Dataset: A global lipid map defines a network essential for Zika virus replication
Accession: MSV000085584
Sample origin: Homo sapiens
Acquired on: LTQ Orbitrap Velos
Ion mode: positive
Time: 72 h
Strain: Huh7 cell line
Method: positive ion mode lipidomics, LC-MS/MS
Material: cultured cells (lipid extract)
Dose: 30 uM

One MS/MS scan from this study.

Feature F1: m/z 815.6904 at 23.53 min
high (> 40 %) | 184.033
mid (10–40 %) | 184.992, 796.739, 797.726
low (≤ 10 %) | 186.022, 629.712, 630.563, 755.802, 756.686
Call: Tentative composition C47H94N2O6P+. What was isolated is the M+2 isotope of that ion.
